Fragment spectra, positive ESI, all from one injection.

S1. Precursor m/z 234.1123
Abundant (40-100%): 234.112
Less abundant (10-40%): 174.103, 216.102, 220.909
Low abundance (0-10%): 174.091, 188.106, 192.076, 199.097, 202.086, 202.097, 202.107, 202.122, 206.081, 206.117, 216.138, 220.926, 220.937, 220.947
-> Composition C13H16NO3+; not identified further. Eluted at 3.4 min.

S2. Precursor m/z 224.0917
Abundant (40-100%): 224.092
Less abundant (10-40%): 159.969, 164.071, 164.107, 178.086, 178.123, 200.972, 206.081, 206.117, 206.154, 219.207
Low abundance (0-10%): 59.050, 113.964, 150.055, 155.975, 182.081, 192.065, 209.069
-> Composition C11H14NO4+; not identified further. Eluted at 3.5 min.

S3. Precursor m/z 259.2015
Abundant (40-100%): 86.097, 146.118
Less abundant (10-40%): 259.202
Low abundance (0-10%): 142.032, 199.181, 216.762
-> Likely Leu-leu-ome, COC(=O)C(CC(C)C)NC(=O)C(N)CC(C)C or a close isomer (C13H26N2O3, [M+H]+). Estimated probability 0.77. Eluted at 3.5 min.
Annotated peaks: 259.202 = C13H27N2O3+ precursor; 199.181 = C11H23N2O+ (C2H4O2 lost); 146.118 = C7H16NO2+; 86.097 = C5H12N+
Possible structures for C13H26N2O3 [M+H]+ (probability): Leu-leu-ome, COC(=O)C(CC(C)C)NC(=O)C(N)CC(C)C: 0.26; not listed: 0.74

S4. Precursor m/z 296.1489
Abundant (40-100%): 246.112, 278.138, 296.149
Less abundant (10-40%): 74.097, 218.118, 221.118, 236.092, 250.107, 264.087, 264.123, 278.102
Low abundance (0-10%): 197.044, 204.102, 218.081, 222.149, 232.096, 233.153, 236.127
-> Ion C15H22NO5+, likely [M+H]+ of C15H21NO5; structure open. Estimated probability 0.85. Eluted at 3.5 min.
Annotated peaks: 296.149 = C15H22NO5+ precursor; 278.138 = C15H20NO4+ (H2O lost); 246.112 = C14H16NO3+ (CH6O2 lost); 236.092 = C12H14NO4+ (C3H8O lost); 232.096 = C13H14NO3+ (C2H8O2 lost); 222.149 = C13H20NO2+ (C2H2O3 lost); 221.118 = C13H17O3+ (C2H5NO2 lost); 218.118 = C13H16NO2+ (C2H6O3 lost); 218.081 = C12H12NO3+ (C3H10O2 lost); 204.102 = C12H14NO2+ (C3H8O3 lost); 197.044 = C9H9O5+ (C6H13N lost); 74.097 = C4H12N+

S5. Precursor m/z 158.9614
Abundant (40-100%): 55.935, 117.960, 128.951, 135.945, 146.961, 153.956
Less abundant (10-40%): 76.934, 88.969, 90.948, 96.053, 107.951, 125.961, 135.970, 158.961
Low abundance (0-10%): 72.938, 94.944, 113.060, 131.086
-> Likely inorganic or metal-containing ion. Estimated probability 0.80. Eluted at 3.5 min.

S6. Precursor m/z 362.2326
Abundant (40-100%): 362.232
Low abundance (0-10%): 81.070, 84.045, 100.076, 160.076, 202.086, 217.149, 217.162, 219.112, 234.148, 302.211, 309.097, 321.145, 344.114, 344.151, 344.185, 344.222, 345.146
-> Best ion formula, uncertain: C21H32NO4+. Eluted at 3.5 min.

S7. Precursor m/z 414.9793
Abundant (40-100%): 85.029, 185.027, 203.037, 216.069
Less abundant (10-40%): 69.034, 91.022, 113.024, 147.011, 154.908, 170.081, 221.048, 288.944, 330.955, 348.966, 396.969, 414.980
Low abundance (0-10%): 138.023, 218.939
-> By mass alone: 113.024 C5H5O3+, 85.029 C4H5O2+, 69.034 C4H5O+. Eluted at 3.5 min.

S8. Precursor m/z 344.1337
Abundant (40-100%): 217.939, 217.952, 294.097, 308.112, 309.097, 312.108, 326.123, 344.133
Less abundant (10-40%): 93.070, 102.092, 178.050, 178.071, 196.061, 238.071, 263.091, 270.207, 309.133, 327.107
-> Ion C15H22NO8+, likely [M+H]+ of C15H21NO8; structure open. Estimated probability 0.83. Eluted at 3.5 min.
Annotated peaks: 344.133 = C15H22NO8+ precursor; 327.107 = C15H19O8+ (NH3 lost); 312.108 = C14H18NO7+ (CH4O lost); 309.097 = C15H17O7+ (H2O + NH3 lost); 294.097 = C14H16NO6+ (CH6O2 lost); 263.091 = C14H15O5+ (CH7NO3 lost); 238.071 = C11H12NO5+; 196.061 = C9H10NO4+; 178.071 = C6H12NO5+; 178.050 = C9H8NO3+; 102.092 = C5H12NO+; 93.070 = C7H9+
Possible structures (probability): O=C(O)C(Cc1ccccc1)NCC(O)C(O)C(O)C(O)C(=O)O as [M+H]+: 0.50; O=CC(NC(Cc1ccc(O)cc1)C(=O)O)C(O)C(O)C(O)CO as [M+H]+ (in silico): 0.06; CC12OC1CC1(O)C3(C)COC(=O)C3(O)C3CC21C(O)C(=O)O3 as [M+NH4]+: 0.03; not listed: 0.41

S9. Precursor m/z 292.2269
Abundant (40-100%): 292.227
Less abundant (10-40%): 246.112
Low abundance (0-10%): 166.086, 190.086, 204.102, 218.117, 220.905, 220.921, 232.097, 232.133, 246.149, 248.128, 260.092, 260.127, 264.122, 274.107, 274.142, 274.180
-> Ion C18H30NO2+, likely [M+H]+ of C18H29NO2; structure open. Eluted at 3.5 min.

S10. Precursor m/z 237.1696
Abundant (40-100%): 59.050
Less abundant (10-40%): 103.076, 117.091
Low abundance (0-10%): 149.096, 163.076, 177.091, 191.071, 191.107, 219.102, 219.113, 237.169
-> Ion C11H25O5+, likely [M+H]+ of C11H24O5; structure open. This scan alone may not settle the call. Estimated probability 0.93. Eluted at 3.6 min.
Annotated peaks: 237.169 = C11H25O5+ precursor; 149.096 = C10H13O+ (CH12O4 lost); 117.091 = C6H13O2+; 103.076 = C5H11O2+; 59.050 = C3H7O+

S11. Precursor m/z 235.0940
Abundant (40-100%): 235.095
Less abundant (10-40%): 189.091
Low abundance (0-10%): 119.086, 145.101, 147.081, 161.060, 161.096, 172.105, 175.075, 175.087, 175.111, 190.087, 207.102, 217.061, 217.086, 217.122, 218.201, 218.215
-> By mass alone: 119.086 C9H11+. Eluted at 3.7 min.

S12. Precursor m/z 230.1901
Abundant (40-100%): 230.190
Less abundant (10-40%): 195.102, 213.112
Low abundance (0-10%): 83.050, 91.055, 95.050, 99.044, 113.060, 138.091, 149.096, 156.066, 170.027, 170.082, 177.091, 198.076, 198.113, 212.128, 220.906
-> Best ion formula, uncertain: C16H24N+. Eluted at 3.7 min.

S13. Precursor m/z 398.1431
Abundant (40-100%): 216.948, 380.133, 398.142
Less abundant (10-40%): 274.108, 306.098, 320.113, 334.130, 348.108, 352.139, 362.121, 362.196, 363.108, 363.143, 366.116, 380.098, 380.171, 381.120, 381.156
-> Precursor loses H2O to 380.133, H2O + NH3 to 363.108, CH2O2 to 352.139. Eluted at 3.7 min.

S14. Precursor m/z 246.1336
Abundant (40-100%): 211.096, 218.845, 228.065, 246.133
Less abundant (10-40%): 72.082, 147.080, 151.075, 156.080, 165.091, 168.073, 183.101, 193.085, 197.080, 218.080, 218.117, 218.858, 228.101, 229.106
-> Best ion formula, uncertain: C11H20NO5+. Eluted at 3.7 min.

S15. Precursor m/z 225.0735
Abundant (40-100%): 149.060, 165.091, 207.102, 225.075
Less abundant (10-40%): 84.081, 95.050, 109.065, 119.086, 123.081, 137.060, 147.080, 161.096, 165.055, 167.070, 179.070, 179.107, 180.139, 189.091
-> By mass alone: 123.081 C8H11O+, 109.065 C7H9O+, 95.050 C6H7O+. Eluted at 3.7 min.

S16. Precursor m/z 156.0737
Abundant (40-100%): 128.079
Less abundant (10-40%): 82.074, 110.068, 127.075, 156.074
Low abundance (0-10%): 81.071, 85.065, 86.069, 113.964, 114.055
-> Composition C8H11O3+; not identified further. What was isolated is the M+1 isotope of that ion. Eluted at 3.7 min.

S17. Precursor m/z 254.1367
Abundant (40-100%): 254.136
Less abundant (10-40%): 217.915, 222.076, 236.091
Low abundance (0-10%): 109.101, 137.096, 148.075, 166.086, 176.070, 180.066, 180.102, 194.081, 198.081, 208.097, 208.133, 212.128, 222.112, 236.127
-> Best ion formula, uncertain: C11H21NNaO4+. This ion alone may not settle the call. Eluted at 3.7 min.

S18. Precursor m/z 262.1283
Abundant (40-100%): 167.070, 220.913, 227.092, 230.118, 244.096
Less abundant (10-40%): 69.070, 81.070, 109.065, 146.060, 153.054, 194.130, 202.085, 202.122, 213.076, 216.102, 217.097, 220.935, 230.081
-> Best ion formula, uncertain: C11H20NO6+. Eluted at 3.8 min.

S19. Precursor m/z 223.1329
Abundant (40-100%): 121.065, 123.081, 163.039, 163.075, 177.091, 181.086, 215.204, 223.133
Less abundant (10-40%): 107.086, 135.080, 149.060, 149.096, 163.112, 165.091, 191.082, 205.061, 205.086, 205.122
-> Ion C13H19O3+, likely [M+H]+ of C13H18O3; structure open. Estimated probability 0.77. Eluted at 3.8 min.
Annotated peaks: 223.133 = C13H19O3+ precursor; 205.122 = C13H17O2+ (H2O lost); 181.086 = C10H13O3+ (C3H6 lost); 177.091 = C11H13O2+ (C2H6O lost); 165.091 = C10H13O2+ (C3H6O lost); 163.112 = C11H15O+ (C2H4O2 lost); 163.075 = C10H11O2+ (C3H8O lost); 149.096 = C10H13O+ (C3H6O2 lost); 149.060 = C9H9O2+ (C4H10O lost); 135.080 = C9H11O+ (C4H8O2 lost); 123.081 = C8H11O+; 121.065 = C8H9O+; 107.086 = C8H11+

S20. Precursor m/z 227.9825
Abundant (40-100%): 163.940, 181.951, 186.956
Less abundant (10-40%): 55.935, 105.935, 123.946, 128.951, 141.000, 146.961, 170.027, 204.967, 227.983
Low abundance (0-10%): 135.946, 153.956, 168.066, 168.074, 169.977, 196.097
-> Likely inorganic or metal-containing ion. Estimated probability 0.80. Eluted at 3.8 min.

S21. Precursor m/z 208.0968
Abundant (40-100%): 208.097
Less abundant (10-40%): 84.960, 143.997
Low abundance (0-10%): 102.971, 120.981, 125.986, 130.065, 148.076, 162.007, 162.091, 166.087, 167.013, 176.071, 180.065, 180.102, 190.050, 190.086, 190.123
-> Best ion formula, uncertain: C11H14NO3+. This ion alone may not settle the call. Eluted at 3.8 min.

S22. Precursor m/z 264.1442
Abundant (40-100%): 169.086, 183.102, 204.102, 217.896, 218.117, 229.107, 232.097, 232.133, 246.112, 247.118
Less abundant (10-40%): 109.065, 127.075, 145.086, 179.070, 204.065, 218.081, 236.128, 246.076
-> Best ion formula, uncertain: C11H22NO6+. Eluted at 3.8 min.

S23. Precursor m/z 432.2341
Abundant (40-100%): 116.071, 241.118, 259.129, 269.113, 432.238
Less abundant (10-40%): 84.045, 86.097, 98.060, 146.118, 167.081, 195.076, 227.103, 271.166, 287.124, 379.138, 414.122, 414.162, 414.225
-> Precursor loses H2O to 414.225. Ranked ion formulas (unconfirmed): C19H34N3O8+, score 0.80. If right, neutral C19H33N3O8, [M+H]+. Under C19H34N3O8+: assigned ions: 414.225 C19H32N3O7+, 287.124 C12H19N2O6+, 271.166 C13H23N2O4+, 269.113 C12H17N2O5+, 259.129 C11H19N2O5+, 241.118 C11H17N2O4+, 227.103 C10H15N2O4+, 195.076 C9H11N2O3+, 167.081 C8H11N2O2+, 146.118 C7H16NO2+, 116.071 C5H10NO2+, 98.060 C5H8NO+, 86.097 C5H12N+, 84.045 C4H6NO+. Eluted at 3.8 min.

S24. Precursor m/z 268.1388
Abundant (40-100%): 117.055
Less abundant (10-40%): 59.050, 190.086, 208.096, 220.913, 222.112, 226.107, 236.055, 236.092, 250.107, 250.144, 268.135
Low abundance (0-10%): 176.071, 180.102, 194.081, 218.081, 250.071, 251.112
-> Ion C10H22NO7+, likely [M+NH4]+ of C10H18O7; structure open. Eluted at 3.8 min.

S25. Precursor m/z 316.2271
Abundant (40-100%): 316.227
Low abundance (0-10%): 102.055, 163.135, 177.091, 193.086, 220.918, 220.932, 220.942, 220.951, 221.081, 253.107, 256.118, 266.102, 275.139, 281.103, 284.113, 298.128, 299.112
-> Best ion formula, uncertain: C20H30NO2+. Eluted at 3.8 min.

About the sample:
Source given for the study: environmental samples
Material: algae extract 5% in marine DOM
Extract: PPL solid-phase extraction
Method: laboratory 8
Title: DOM LC-MS/MS Interlab Comparison 2020 COMPILED Dataset
Repository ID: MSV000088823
